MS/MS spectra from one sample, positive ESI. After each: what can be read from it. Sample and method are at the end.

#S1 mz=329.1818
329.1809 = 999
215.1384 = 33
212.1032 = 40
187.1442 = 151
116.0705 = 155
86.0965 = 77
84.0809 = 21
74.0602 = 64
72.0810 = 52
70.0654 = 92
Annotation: Small ions: 116.0705 C5H10NO2+, 86.0965 C5H12N+, 84.0809 C5H10N+, 74.0602 C3H8NO+, 72.0810 C4H10N+, 70.0654 C4H8N+. Formula candidates: C14H25N4O5+ (score 0.41, explains 87%). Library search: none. Retention 1.4 min.

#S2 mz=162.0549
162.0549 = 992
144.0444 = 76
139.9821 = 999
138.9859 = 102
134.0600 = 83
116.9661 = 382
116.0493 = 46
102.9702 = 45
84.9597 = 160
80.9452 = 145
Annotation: Composition C9H8NO2+; not identified further. May be an in-source fragment. Much of the strong signal is not assigned to this ion. Retention 1.5 min.

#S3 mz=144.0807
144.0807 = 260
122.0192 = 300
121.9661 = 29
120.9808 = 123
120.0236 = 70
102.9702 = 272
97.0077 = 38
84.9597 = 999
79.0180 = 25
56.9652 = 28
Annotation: Best ion formula, uncertain: C10H10N+. Much of the strong signal is not assigned to this ion. Retention 1.5 min.

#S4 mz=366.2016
249.1597 = 188 = C14H21N2O2+
219.1485 = 359 = C13H19N2O+
166.0859 = 251 = C9H12NO2+
155.0820 = 75 = C7H11N2O2+
136.0757 = 534 = C8H10NO+
120.0808 = 999 = C8H10N+
86.0964 = 463 = C5H12N+
84.0807 = 86 = C5H10N+
72.0810 = 537 = C4H10N+
70.0654 = 145 = C4H8N+
Annotation: [M+H]+ of C18H27N3O5; a weak lead is Tyr-Leu-Ala, CC(C)CC(NC(=O)C(N)Cc1ccc(O)cc1)C(=O)NC(C)C(=O)O or something close to it. This scan alone may not settle the call. (p = 0.51). Retention 1.5 min.
Possible structures for C18H27N3O5 [M+H]+ (probability): Tyr-Leu-Ala, CC(C)CC(NC(=O)C(N)Cc1ccc(O)cc1)C(=O)NC(C)C(=O)O: 0.07; Tyr-Ile-Ala, CCC(C)C(NC(=O)C(N)Cc1ccc(O)cc1)C(=O)NC(C)C(=O)O: 0.03; something else: 0.90

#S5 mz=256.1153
256.1160 = 999 = C10H19NNaO5+ (precursor)
250.9385 = 143
238.1071 = 104
232.9275 = 175
227.1760 = 100
98.0964 = 99 = C6H12N+
89.0597 = 113 = C4H9O2+
86.0965 = 161 = C5H12N+
84.0809 = 116 = C5H10N+
82.0655 = 111 = C5H8N+
Annotation: Best ion formula, uncertain: C10H19NNaO5+. The call may need more than this one scan. (p = 0.73). Retention 1.5 min.
Possible structures for C10H19NO5 [M+Na]+ (probability): Hopantenic acid, CC(C)(CO)C(O)C(=O)NCCCC(=O)O: 0.18; CC(CNC(=O)C(O)C(C)(C)CO)C(=O)O: 0.05; something else: 0.77

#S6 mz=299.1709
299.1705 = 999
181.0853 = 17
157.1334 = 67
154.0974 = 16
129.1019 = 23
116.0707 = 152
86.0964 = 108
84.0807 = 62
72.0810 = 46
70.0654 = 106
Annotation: Formula candidates: C13H23N4O4+ (score 0.87, explains 87%). If right, neutral C13H22N4O4, [M+H]+. Under C13H23N4O4+: fragment formulas: 181.0853 C10H13O3+, 157.1334 C8H17N2O+, 154.0974 C7H12N3O+, 129.1019 C6H13N2O+, 116.0707 C5H10NO2+, 86.0964 C5H12N+, 84.0807 C5H10N+, 72.0810 C4H10N+, 70.0654 C4H8N+. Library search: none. Retention 1.5 min.

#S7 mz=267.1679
267.1686 = 999 = C12H24N2NaO3+ (precursor)
236.0391 = 227
224.0496 = 385
162.0550 = 237
154.0840 = 291 = C6H13NNaO2+
120.0806 = 188 = C8H10N+
86.0966 = 94 = C5H12N+
84.0807 = 86 = C5H10N+
70.0654 = 100 = C4H8N+
60.0560 = 284
Annotation: Composition C12H24N2NaO3+; not identified further. Likely class: Carboxylic acids and derivatives. This scan alone may not settle the call. (p = 0.96). Retention 1.5 min.

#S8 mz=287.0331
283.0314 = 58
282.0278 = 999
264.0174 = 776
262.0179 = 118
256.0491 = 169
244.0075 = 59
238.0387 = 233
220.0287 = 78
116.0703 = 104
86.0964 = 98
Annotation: Small ions: 86.0964 C5H12N+. Formula: undetermined. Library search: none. Retention 1.5 min.

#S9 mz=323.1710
306.1803 = 69
296.0339 = 65
279.1161 = 45
278.1132 = 627 = C13H16N3O4+ (C2H7N lost)
260.1023 = 115 = C13H14N3O3+ (C2H9NO lost)
207.1128 = 999 = C11H15N2O2+
111.0438 = 52 = C6H7O2+
95.0491 = 50 = C6H7O+
86.0962 = 53 = C5H12N+
72.0810 = 43 = C4H10N+
Annotation: Best ion formula, uncertain: C15H23N4O4+. The call may need more than this one scan. (p = 0.71). Retention 1.5 min.

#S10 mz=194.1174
194.1175 = 999 = C11H16NO2+ (precursor)
170.9731 = 58
161.0122 = 23
148.0392 = 14
142.9784 = 24
135.0439 = 547 = C8H7O2+ (C3H9N lost)
113.9636 = 27
89.0597 = 67
59.0495 = 22 = C3H7O+
58.0655 = 140 = C3H8N+
Annotation: [M]+ of C11H16NO2; best candidate, uncertain: (4-carboxyphenyl)methyl-trimethylazanium, C[N+](C)(C)Cc1ccc(C(=O)O)cc1. (p = 0.54). Retention 1.5 min.
Possible structures for C11H16NO2 [M]+ (probability): (4-carboxyphenyl)methyl-trimethylazanium, C[N+](C)(C)Cc1ccc(C(=O)O)cc1: 0.54; (3-carboxyphenyl)methyl-trimethylazanium, C[N+](C)(C)Cc1cccc(C(=O)O)c1: 0.06; something else: 0.40

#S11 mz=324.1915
306.1801 = 62 = C16H24N3O3+ (H2O lost)
296.0345 = 26
279.1176 = 35
278.1128 = 105
248.9714 = 29
208.1163 = 66
207.1127 = 999 = C11H15N2O2+
189.1023 = 56 = C11H13N2O+
107.0602 = 34
101.0595 = 38
Annotation: Best ion formula, uncertain: C16H26N3O4+. (p = 0.79). Retention 1.5 min.

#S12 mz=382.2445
382.2456 = 178 = C18H32N5O4+ (precursor)
251.1498 = 534 = C12H19N4O2+
223.1553 = 682 = C11H19N4O+
178.1340 = 290 = C10H16N3+
155.0701 = 64 = C8H11O3+
138.0659 = 121 = C6H8N3O+
110.0713 = 999 = C5H8N3+
86.0964 = 204 = C5H12N+
70.0654 = 36
60.0560 = 30
Annotation: [M+H]+ of C18H31N5O4; a weak lead is CCC(C)C(NC(=O)C(NC(=O)C(N)Cc1cnc[nH]1)C(C)CC)C(=O)O or something close to it. Likely class: Polypeptides. (p = 0.52). Retention 1.6 min.
Possible structures for C18H31N5O4 [M+H]+ (probability): CC(C)CC(NC(=O)C(CC(C)C)NC(=O)C(N)Cc1cnc[nH]1)C(=O)O: 0.16; CCC(C)C(NC(=O)C(CC(C)C)NC(=O)C(N)Cc1cnc[nH]1)C(=O)O: 0.08; CCC(C)C(NC(=O)C(NC(=O)C(N)Cc1cnc[nH]1)C(C)CC)C(=O)O: 0.08; CCC(C)C(NC(=O)C(N)Cc1cnc[nH]1)C(=O)NC(CC(C)C)C(=O)O: 0.06; something else: 0.62

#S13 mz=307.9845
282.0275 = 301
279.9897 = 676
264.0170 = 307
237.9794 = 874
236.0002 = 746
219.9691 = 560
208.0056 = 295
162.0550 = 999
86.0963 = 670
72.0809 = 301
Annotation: Likely iron adduct ion: FeC11H10NO6+. (p = 0.86). Retention 1.6 min.

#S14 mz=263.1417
263.1407 = 130 = C11H23N2O3S+ (precursor)
217.0384 = 120
215.1392 = 74 = C10H19N2O3+ (CH4S lost)
197.0284 = 140
188.0705 = 75
132.1018 = 70 = C6H14NO2+
104.0528 = 999 = C4H10NS+
86.0965 = 71 = C5H12N+
61.0110 = 89 = C2H5S+
56.0499 = 364 = C3H6N+
Annotation: Likely formula C11H22N2O3S ([M+H]+, ion C11H23N2O3S+). (p = 0.96). Retention 1.6 min.
Possible structures for C11H22N2O3S [M+H]+ (probability): methionylisoleucine, CCC(C)C(NC(=O)C(N)CCSC)C(=O)O: 0.30; Met-Leu, CSCCC(N)C(=O)NC(CC(C)C)C(=O)O: 0.17; something else: 0.53

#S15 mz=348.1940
307.9839 = 34
249.1266 = 81 = C10H21N2O3S+ (C5H9NO lost)
248.9722 = 66
199.1439 = 303 = C10H19N2O2+
171.1491 = 813 = C9H19N2O+
167.0813 = 119 = C8H11N2O2+
150.0585 = 102 = C5H12NO2S+
140.0680 = 237
86.0966 = 77 = C5H12N+
72.0810 = 999 = C4H10N+
Annotation: [M+H]+ of C15H29N3O4S; a weak lead is Val-Val-Met, CSCCC(NC(=O)C(NC(=O)C(N)C(C)C)C(C)C)C(=O)O or something close to it. (p = 0.51). Retention 1.6 min.
Possible structures for C15H29N3O4S [M+H]+ (probability): Val-Val-Met, CSCCC(NC(=O)C(NC(=O)C(N)C(C)C)C(C)C)C(=O)O: 0.51; something else: 0.49

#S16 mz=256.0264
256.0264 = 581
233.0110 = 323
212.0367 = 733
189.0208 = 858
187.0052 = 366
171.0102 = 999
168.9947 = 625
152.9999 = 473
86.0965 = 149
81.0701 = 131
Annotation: Likely iron adduct ion: FeC9H14NO4+. (p = 0.75). Retention 1.6 min.

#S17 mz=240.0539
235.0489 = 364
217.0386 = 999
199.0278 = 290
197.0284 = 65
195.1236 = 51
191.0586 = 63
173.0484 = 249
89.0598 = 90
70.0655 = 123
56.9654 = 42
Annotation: Reads as metal adduct ion. (p = 0.58). Retention 1.6 min.

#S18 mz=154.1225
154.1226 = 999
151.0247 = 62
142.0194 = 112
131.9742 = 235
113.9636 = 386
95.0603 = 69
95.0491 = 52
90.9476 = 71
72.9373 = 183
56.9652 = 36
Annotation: Best ion formula, uncertain: C9H16NO+. Retention 1.6 min.

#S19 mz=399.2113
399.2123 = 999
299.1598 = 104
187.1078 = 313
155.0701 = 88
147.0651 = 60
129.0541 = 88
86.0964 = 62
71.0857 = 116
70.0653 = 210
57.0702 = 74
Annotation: Small ions: 86.0964 C5H12N+, 71.0857 C5H11+, 70.0653 C4H8N+, 57.0702 C4H9+. Formula candidates: C19H31N2O7+ (score 0.27, explains 88%). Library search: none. Retention 1.6 min.

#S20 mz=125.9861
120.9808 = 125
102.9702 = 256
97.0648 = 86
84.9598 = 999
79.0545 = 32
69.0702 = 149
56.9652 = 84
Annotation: Likely calcium adduct ion: CaC3H4NO2+. (p = 0.65). Retention 1.6 min.

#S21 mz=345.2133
228.1344 = 191 = C10H18N3O3+
200.1393 = 999 = C9H18N3O2+
183.1126 = 208 = C9H15N2O2+
155.1178 = 208 = C8H15N2O+
141.1022 = 130 = C7H13N2O+
118.0863 = 57 = C5H12NO2+
116.0704 = 55 = C5H10NO2+
87.0553 = 61 = C3H7N2O+
86.0965 = 675 = C5H12N+
72.0811 = 92 = C4H10N+
Annotation: [M+H]+ of C15H28N4O5; a weak lead is Asn-Ile-Val, CCC(C)C(NC(=O)C(N)CC(N)=O)C(=O)NC(C(=O)O)C(C)C or something close to it. (p = 0.52). Retention 1.6 min.
Possible structures for C15H28N4O5 [M+H]+ (probability): Asn-Ile-Val, CCC(C)C(NC(=O)C(N)CC(N)=O)C(=O)NC(C(=O)O)C(C)C: 0.29; Asn-Leu-Val, CC(C)CC(NC(=O)C(N)CC(N)=O)C(=O)NC(C(=O)O)C(C)C: 0.07; something else: 0.64

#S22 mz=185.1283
185.1284 = 306 = C9H17N2O2+ (precursor)
166.0862 = 296
143.9966 = 127
138.0913 = 136 = C8H12NO+ (CH5NO lost)
126.0913 = 999 = C7H12NO+ (C2H5NO lost)
117.9795 = 82
102.9701 = 105
84.9597 = 450
83.0856 = 269 = C6H11+
55.0547 = 89 = C4H7+
Annotation: Likely formula C9H16N2O2 ([M+H]+, ion C9H17N2O2+). This scan alone may not settle the call. (p = 0.71). Retention 1.6 min.

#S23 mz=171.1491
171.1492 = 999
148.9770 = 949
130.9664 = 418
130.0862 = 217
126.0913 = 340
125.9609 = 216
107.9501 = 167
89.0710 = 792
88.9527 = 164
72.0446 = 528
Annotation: Best ion formula, uncertain: C9H19N2O+. Retention 1.7 min.

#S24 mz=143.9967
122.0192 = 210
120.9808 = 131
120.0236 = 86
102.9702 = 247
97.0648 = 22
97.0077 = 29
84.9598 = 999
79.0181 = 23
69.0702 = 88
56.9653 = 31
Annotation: Reads as inorganic or metal-containing ion. (p = 0.80). Retention 1.7 min.

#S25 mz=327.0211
309.0102 = 663 = C11H9N4O3S2+ (H2O lost)
280.1647 = 271
261.0073 = 999
233.0127 = 701 = C9H5N4O2S+ (C2H6O2S lost)
209.1289 = 171
181.1338 = 150
153.1386 = 336
86.0965 = 162
84.0808 = 225
70.0654 = 307
Annotation: [M+H]+ of C11H10N4O4S2; best candidate, uncertain: Hirudonucleodisulfide b, CSc1c(C(O)CO)sc2nc3[nH]c(=O)[nH]c(=O)c3nc12. (p = 0.53). Retention 1.7 min.
Possible structures for C11H10N4O4S2 [M+H]+ (probability): Hirudonucleodisulfide b, CSc1c(C(O)CO)sc2nc3[nH]c(=O)[nH]c(=O)c3nc12: 0.53; something else: 0.47

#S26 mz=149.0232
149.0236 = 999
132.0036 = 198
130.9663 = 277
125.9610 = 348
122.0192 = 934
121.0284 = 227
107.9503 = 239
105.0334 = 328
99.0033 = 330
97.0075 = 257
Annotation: Best ion formula, uncertain: C8H5O3+. The call may need more than this one scan. Retention 1.7 min.

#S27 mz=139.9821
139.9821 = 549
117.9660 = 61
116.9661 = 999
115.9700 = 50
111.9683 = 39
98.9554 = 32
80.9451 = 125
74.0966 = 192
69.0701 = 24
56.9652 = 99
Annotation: Reads as inorganic or metal-containing ion. This scan alone may not settle the call. (p = 0.78). Retention 1.7 min.

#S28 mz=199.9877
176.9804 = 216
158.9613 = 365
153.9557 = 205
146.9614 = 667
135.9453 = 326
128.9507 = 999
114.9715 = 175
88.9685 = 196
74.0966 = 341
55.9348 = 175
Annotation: Reads as inorganic or metal-containing ion. (p = 0.80). Retention 1.7 min.

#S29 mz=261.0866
189.0737 = 42
188.0706 = 999 = C11H10NO2+ (C2H3NO2 lost)
170.1174 = 41
170.0601 = 505 = C11H8NO+ (C2H5NO3 lost)
149.0240 = 56 = C8H5O3+
145.0760 = 247 = C9H9N2+
142.0652 = 39
86.0966 = 47
84.0809 = 51
74.0239 = 61 = C2H4NO2+
Annotation: Likely O=C(O)C1Cc2c([nH]c3ccccc23)C(C(=O)O)N1 (C13H12N2O4, [M+H]+). (p = 0.71). Retention 1.7 min.
Possible structures for C13H12N2O4 [M+H]+ (probability): O=C(O)C1Cc2c([nH]c3ccccc23)C(C(=O)O)N1: 0.71; something else: 0.29

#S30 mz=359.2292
215.1391 = 508 = C10H19N2O3+
197.1290 = 302 = C10H17N2O2+
183.1127 = 343 = C9H15N2O2+
182.1286 = 349 = C9H16N3O+
132.1019 = 398 = C6H14NO2+
118.0863 = 320 = C5H12NO2+
116.0706 = 541 = C5H10NO2+
86.0965 = 999 = C5H12N+
72.0810 = 621 = C4H10N+
70.0654 = 287 = C4H8N+
Annotation: [M+H]+ of C16H30N4O5; a weak lead is Gln-Val-Leu, CC(C)CC(NC(=O)C(NC(=O)C(N)CCC(N)=O)C(C)C)C(=O)O or something close to it. (p = 0.51). Retention 1.7 min.
Possible structures for C16H30N4O5 [M+H]+ (probability): Gln-Val-Leu, CC(C)CC(NC(=O)C(NC(=O)C(N)CCC(N)=O)C(C)C)C(=O)O: 0.33; Gln-Val-Ile, CCC(C)C(NC(=O)C(NC(=O)C(N)CCC(N)=O)C(C)C)C(=O)O: 0.12; something else: 0.55

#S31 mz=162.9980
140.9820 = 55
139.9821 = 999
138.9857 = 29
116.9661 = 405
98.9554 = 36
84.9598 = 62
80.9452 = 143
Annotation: Reads as inorganic or metal-containing ion. (p = 0.80). Retention 1.7 min.

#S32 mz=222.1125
222.1136 = 795 = C12H16NO3+ (precursor)
194.0812 = 177 = C10H12NO3+ (C2H4 lost)
180.1018 = 834 = C10H14NO2+ (C2H2O lost)
178.1226 = 415 = C11H16NO+ (CO2 lost)
163.1230 = 999
162.0912 = 230 = C10H12NO+ (C2H4O2 lost)
123.0552 = 811
119.0491 = 415 = C8H7O+
101.0597 = 242 = C5H9O2+
58.0655 = 324 = C3H8N+
Annotation: Composition C12H16NO3+; not identified further. This scan alone may not settle the call. (p = 0.93). Retention 1.8 min.

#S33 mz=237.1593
237.1595 = 999 = C13H21N2O2+ (precursor)
213.9225 = 98
201.0430 = 54
195.1134 = 67 = C10H15N2O2+ (C3H6 lost)
178.0858 = 100 = C10H12NO2+ (C3H9N lost)
137.1073 = 117 = C8H13N2+
136.1119 = 68 = C9H14N+
136.0753 = 89 = C8H10NO+
86.0965 = 99 = C5H12N+
84.9596 = 44
Annotation: Best ion formula, uncertain: C13H21N2O2+. The call may need more than this one scan. (p = 0.80). Retention 1.8 min.

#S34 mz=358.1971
243.1336 = 181 = C11H19N2O4+
215.1391 = 308 = C10H19N2O3+
199.1079 = 183 = C9H15N2O3+
197.1284 = 258 = C10H17N2O2+
182.1286 = 173 = C9H16N3O+
132.1015 = 206 = C6H14NO2+
116.0705 = 999 = C5H10NO2+
86.0965 = 684 = C5H12N+
72.0810 = 183 = C4H10N+
70.0654 = 798 = C4H8N+
Annotation: [M+H]+ of C16H27N3O6; a weak lead is Ile-Glu-Pro, CCC(C)C(N)C(=O)NC(CCC(=O)O)C(=O)N1CCCC1C(=O)O or something close to it. (p = 0.51). Retention 1.8 min.
Possible structures for C16H27N3O6 [M+H]+ (probability): Glu-Leu-Pro, CC(C)CC(NC(=O)C(N)CCC(=O)O)C(=O)N1CCCC1C(=O)O: 0.09; Ile-Glu-Pro, CCC(C)C(N)C(=O)NC(CCC(=O)O)C(=O)N1CCCC1C(=O)O: 0.05; Leu-Glu-Pro, CC(C)CC(N)C(=O)NC(CCC(=O)O)C(=O)N1CCCC1C(=O)O: 0.04; Glu-Ile-Pro, CCC(C)C(NC(=O)C(N)CCC(=O)O)C(=O)N1CCCC1C(=O)O: 0.03; something else: 0.79

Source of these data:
Organism: Homo sapiens
Instrument: Q Exactive
Study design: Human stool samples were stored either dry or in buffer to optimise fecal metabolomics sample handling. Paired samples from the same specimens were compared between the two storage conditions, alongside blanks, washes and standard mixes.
Method: C18 RP UHPLC positive, Q Exactive
Material: stool
Treatment: stored dry (no buffer)
Study: Neurogerm Core buffer-stored samples.
